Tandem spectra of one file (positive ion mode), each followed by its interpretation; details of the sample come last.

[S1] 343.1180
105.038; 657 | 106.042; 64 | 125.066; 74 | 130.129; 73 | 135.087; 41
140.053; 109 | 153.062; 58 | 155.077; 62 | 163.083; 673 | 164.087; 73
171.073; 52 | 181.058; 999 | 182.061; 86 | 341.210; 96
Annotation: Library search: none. No confident formula. It comes off at 3.3 min.

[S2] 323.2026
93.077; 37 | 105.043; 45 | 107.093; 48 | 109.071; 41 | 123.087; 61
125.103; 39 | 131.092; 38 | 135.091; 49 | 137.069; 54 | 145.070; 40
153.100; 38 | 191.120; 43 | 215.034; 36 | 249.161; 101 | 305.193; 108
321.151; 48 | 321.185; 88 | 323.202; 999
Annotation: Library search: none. No confident formula. Precursor loses H2O to 305.193. It comes off at 4.1 min.

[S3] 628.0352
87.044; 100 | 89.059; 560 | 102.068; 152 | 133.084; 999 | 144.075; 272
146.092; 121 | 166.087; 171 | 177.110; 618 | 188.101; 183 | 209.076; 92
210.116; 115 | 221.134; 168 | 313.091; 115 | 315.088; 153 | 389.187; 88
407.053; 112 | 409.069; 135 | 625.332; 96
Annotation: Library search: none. No confident formula. Small ions: 89.059 C4H9O2+, 87.044 C4H7O2+. Possible markers: 89.059 (polyethylene glycol unit). It comes off at 4.4 min.

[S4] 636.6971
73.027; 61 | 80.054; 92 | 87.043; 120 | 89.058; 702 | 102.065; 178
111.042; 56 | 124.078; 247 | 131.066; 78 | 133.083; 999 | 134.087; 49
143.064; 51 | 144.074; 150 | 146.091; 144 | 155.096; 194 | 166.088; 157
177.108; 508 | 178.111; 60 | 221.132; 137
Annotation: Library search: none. No confident formula. Small ions: 146.091 C5H12N3O2+, 124.078 C7H10NO+, 89.058 C4H9O2+, 87.043 C4H7O2+, 73.027 C3H5O2+. Possible markers: 89.058 (polyethylene glycol unit). It comes off at 4.5 min.

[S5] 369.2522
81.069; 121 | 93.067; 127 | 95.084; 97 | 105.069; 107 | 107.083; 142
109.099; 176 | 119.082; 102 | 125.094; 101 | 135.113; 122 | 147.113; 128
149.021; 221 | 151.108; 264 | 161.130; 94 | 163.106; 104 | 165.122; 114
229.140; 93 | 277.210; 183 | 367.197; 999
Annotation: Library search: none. No confident formula. Small ions: 163.106 C6H15N2O3+. It comes off at 4.5 min.

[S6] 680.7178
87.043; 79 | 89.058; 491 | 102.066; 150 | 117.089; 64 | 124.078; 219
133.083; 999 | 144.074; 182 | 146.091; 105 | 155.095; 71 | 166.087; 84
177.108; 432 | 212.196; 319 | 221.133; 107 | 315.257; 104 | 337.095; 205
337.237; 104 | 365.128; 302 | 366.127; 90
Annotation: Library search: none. No confident formula. Small ions: 124.078 C7H10NO+, 87.043 C4H7O2+. It comes off at 4.5 min.

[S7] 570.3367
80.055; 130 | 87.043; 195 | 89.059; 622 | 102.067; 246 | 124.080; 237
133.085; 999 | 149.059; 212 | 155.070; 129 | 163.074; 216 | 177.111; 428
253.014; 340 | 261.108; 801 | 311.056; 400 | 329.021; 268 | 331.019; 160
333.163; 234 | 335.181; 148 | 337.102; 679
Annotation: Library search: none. No confident formula. Small ions: 89.059 C4H9O2+, 87.043 C4H7O2+. Possible markers: 89.059 (polyethylene glycol unit). It comes off at 4.6 min.

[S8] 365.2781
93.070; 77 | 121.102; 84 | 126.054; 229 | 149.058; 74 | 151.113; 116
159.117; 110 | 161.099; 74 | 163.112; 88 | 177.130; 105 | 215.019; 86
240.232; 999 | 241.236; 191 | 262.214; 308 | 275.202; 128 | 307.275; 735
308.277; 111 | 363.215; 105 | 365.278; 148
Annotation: [M+Na]+ of C19H38N2O3; probably Lauramidopropyl betaine, CCCCCCCCCCCC(=O)NCCC[N+](C)(C)CC(=O)[O-] or a near isomer. Class: Carboxylic acids and derivatives. Estimated probability 0.90. It comes off at 5.2 min.
Annotated peaks: 93.070: C7H9+; 121.102: C9H13+; 151.113: C10H15O+; 159.117: C12H15+; 163.112: C11H15O+; 177.130: C12H17O+ (C7H21N2NaO2 lost); 240.232: C15H30NO+ (C4H8NNaO2 lost); 262.214: C15H29NNaO+ (C4H9NO2 lost); 275.202: C16H28NaO2+ (C3H10N2O lost); 365.278: C19H38N2NaO3+ (precursor)
Ranked candidates for C19H38N2O3 [M+Na]+: Lauramidopropyl betaine, CCCCCCCCCCCC(=O)NCCC[N+](C)(C)CC(=O)[O-] 0.90; other 0.10

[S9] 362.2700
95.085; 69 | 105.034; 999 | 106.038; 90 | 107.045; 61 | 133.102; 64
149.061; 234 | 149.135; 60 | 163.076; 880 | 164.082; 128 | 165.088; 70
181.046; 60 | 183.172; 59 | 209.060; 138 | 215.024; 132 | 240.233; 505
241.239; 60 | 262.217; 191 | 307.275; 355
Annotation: Ion C22H36NO3+, likely [M+H]+ of C22H35NO3; structure open. Class: Benzene and substituted derivatives. Estimated probability 0.77. It comes off at 5.2 min.
Annotated peaks: 95.085: C7H11+; 105.034: C7H5O+; 133.102: C10H13+; 149.061: C9H9O2+; 149.135: C11H17+; 163.076: C10H11O2+ (C12H25NO lost); 240.233: C15H30NO+ (C7H6O2 lost); 262.217: C17H28NO+ (C5H8O2 lost)

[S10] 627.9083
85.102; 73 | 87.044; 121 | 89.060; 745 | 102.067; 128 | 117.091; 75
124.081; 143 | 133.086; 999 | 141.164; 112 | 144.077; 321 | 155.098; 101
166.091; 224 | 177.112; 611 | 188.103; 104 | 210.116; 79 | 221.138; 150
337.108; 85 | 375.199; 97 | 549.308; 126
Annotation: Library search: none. No confident formula. Small ions: 141.164 C10H21+, 89.060 C4H9O2+, 87.044 C4H7O2+, 85.102 C6H13+. Possible markers: 89.060 (polyethylene glycol unit). It comes off at 6.5 min.

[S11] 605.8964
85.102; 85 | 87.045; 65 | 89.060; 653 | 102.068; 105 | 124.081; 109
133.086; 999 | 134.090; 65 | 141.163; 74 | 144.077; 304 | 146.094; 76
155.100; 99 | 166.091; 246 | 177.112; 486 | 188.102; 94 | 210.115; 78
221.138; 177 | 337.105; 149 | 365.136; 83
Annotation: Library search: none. No confident formula. Small ions: 141.163 C10H21+, 89.060 C4H9O2+, 87.045 C4H7O2+, 85.102 C6H13+. Possible markers: 89.060 (polyethylene glycol unit). It comes off at 6.5 min.

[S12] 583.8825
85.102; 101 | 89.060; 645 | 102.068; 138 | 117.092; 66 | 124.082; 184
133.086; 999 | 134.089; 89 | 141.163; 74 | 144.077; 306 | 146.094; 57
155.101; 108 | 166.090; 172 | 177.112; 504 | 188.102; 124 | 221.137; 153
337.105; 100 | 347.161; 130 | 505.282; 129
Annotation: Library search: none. No confident formula. Small ions: 141.163 C10H21+, 89.060 C4H9O2+, 85.102 C6H13+. Possible markers: 89.060 (polyethylene glycol unit). It comes off at 6.5 min.

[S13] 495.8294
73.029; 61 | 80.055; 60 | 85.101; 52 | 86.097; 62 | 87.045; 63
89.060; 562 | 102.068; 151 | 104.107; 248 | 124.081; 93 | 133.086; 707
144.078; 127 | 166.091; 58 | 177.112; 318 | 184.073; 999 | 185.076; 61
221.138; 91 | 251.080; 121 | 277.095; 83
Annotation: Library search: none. No confident formula. Small ions: 104.107 C5H14NO+, 89.060 C4H9O2+, 87.045 C4H7O2+, 86.097 C5H12N+, 85.101 C6H13+, 73.029 C3H5O2+. Possible markers: 104.107 (choline), 89.060 (polyethylene glycol unit). It comes off at 6.6 min.

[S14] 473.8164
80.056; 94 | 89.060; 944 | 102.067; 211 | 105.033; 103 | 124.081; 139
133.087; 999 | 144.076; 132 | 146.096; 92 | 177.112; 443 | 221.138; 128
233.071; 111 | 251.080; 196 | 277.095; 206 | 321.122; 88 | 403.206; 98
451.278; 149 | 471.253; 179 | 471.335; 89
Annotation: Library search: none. No confident formula. Small ions: 89.060 C4H9O2+. Possible markers: 89.060 (polyethylene glycol unit). It comes off at 6.6 min.

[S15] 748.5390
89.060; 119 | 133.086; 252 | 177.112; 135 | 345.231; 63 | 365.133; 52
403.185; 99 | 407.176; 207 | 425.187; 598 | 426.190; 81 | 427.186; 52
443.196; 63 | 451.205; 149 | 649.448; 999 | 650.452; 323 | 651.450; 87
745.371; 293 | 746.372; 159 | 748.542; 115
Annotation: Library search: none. No confident formula. Small ions: 89.060 C4H9O2+. It comes off at 6.6 min.

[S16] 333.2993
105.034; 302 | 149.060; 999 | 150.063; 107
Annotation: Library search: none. Tentative formulas, best first: C19H41O4+ (72% of fragment height). Top candidate: [M+H]+ of C19H40O4. It comes off at 6.6 min.

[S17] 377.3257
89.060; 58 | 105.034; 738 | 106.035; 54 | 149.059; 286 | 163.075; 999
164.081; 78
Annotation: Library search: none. Tentative formulas, best first: C21H45O5+ (75% of fragment height). Top candidate: [M+H]+ of C21H44O5. Small ions: 89.060 C4H9O2+. It comes off at 6.7 min.

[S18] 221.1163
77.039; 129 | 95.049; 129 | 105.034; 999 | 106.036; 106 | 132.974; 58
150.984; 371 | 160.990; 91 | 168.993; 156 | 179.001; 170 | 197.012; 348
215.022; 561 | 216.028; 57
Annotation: Ion C13H17O3+, likely [M+H]+ of C13H16O3; structure open. Some main peaks are unassigned, so the spectrum may be mixed. It comes off at 6.8 min.

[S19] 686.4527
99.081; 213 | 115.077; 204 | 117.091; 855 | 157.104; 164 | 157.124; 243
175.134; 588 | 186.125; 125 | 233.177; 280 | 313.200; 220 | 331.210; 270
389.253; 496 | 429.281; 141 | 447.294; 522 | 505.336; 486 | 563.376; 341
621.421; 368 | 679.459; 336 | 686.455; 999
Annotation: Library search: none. Tentative formulas, best first: C36H64NO11+ (88% of fragment height). It comes off at 9.0 min.

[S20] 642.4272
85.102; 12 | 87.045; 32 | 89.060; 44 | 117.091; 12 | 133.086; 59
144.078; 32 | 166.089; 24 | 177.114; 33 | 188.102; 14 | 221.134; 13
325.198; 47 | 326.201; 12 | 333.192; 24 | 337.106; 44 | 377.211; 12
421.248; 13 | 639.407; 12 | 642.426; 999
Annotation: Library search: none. No confident formula. Small ions: 89.060 C4H9O2+, 87.045 C4H7O2+, 85.102 C6H13+. Possible markers: 89.060 (polyethylene glycol unit). It comes off at 9.1 min.

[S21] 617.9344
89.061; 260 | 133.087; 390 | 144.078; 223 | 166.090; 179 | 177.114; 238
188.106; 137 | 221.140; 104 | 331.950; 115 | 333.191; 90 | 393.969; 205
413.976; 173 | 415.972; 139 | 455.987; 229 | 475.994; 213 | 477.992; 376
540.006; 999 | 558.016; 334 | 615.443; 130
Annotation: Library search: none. No confident formula. Small ions: 89.061 C4H9O2+. Possible markers: 89.061 (polyethylene glycol unit). It comes off at 9.1 min.

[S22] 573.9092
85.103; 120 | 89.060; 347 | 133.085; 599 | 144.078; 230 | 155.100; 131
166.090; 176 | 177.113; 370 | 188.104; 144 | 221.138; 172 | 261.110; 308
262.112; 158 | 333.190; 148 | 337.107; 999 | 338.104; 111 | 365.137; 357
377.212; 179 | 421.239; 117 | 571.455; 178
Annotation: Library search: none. No confident formula. Small ions: 89.060 C4H9O2+, 85.103 C6H13+. Possible markers: 89.060 (polyethylene glycol unit). It comes off at 9.1 min.

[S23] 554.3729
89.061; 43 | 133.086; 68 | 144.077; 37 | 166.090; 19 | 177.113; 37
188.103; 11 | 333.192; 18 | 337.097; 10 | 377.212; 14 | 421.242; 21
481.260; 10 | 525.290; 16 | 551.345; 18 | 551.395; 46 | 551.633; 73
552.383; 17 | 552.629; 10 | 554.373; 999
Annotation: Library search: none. No confident formula. Small ions: 89.061 C4H9O2+. Possible markers: 89.061 (polyethylene glycol unit). It comes off at 9.2 min.

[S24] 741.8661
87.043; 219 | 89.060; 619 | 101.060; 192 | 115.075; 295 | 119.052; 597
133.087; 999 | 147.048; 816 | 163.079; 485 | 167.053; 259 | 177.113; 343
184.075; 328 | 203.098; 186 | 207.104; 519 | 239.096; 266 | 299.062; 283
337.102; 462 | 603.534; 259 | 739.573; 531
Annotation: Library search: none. No confident formula. Small ions: 89.060 C4H9O2+, 87.043 C4H7O2+. Possible markers: 89.060 (polyethylene glycol unit). It comes off at 9.7 min.

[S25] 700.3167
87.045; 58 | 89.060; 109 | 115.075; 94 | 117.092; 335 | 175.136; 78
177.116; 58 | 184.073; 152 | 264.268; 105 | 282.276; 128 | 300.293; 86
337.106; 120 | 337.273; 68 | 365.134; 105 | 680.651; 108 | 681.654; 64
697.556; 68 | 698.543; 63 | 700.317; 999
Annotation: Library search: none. No confident formula. Small ions: 89.060 C4H9O2+, 87.045 C4H7O2+. Possible markers: 89.060 (polyethylene glycol unit). It comes off at 9.8 min.

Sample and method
Source: Homo sapiens
MS platform: maXis
Preparation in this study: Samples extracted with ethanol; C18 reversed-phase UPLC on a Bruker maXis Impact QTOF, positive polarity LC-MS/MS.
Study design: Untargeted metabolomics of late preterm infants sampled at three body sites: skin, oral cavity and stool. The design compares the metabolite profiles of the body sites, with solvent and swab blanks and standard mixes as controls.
Clinical group: healthy late preterm infant
Material: oral cavity swab
Method: C18 RP-UPLC maXis Impact positive mode
Keywords: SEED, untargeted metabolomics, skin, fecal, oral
